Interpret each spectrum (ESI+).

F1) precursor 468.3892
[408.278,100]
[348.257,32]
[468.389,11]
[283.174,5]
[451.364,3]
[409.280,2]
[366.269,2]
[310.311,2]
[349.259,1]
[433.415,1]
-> C24H54NO7+; most likely C24H50O7 as [M+NH4]+. No structure assigned. Much of the strong signal is not assigned to this ion. Observed at 213 s.

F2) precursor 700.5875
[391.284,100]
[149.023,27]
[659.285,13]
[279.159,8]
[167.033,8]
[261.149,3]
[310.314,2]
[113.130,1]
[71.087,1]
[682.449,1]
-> Formula candidates: C44H78NO5+ (73% of fragment height). If C44H78NO5+: fragment formulas: 391.284 C24H39O4+, 279.159 C16H23O4+, 167.033 C8H7O4+, 149.023 C8H5O3+. Observed at 215 s.

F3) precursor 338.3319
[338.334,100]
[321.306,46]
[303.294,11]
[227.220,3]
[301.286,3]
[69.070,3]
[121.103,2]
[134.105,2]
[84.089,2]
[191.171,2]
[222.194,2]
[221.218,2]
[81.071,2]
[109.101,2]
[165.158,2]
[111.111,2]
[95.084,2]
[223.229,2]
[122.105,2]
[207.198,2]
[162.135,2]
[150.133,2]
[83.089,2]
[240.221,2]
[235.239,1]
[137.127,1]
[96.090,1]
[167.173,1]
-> Ion formula probably C22H42NO+. The selected precursor is its M+2 isotope peak. Observed at 227 s.

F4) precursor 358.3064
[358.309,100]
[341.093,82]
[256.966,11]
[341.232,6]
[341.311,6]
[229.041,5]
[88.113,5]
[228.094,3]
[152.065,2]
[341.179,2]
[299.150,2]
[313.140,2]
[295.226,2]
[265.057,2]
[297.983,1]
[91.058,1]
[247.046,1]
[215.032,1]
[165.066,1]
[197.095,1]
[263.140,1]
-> Composition C22H41NNaO+; not identified further. This ion alone may not settle the call. Observed at 240 s.

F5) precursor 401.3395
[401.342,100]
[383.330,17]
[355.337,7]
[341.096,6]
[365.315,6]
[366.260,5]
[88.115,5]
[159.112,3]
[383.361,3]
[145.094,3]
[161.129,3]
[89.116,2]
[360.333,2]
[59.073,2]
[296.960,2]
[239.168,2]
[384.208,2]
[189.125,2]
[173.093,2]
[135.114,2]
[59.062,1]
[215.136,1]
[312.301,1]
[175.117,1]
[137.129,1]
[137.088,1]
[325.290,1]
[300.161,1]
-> Ion formula probably C27H45O2+. Observed at 248 s.

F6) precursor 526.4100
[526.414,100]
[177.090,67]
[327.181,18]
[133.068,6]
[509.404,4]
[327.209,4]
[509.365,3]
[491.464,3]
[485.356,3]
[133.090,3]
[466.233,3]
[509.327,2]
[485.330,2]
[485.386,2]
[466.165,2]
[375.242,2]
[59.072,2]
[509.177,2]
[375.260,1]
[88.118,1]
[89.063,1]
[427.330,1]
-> Formula candidates: C30H56NO6+ (37% of fragment height). Observed at 250 s.

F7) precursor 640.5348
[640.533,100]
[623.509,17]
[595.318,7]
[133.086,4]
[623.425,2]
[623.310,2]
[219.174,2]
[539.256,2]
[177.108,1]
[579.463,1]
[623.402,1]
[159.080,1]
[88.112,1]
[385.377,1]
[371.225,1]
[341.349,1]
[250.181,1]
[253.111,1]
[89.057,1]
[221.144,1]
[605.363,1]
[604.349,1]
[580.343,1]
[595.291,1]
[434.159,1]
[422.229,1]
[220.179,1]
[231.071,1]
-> Tentatively CCCCCCCCCCCCCCCCCCOCCOCCOCCOCCOCCOCCOCCOCCO or a related isomer (C34H70O9, [M+NH4]+). Observed at 254 s.
Peak formulas, by exact mass: m/z 159.080 C11H11O+; m/z 219.174 C15H23O+; m/z 250.181 C15H24NO2+; m/z 371.225 C16H35O9+; m/z 623.509 C34H71O9+ (loss of NH3); m/z 640.533 C34H74NO9+ precursor
Ranked candidates for C34H70O9 [M+NH4]+: 40% CCCCCCCCCCCCCCCCCCOCCOCCOCCOCCOCCOCCOCCOCCO; 60% other

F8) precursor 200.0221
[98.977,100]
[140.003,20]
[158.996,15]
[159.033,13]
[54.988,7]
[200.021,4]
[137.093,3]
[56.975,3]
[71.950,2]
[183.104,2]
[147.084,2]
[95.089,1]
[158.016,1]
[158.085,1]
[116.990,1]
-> Likely calcium adduct ion: CaC6H10NO4+. Observed at 258 s.

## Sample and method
Sample metadata: run type: pooled QC
Dataset: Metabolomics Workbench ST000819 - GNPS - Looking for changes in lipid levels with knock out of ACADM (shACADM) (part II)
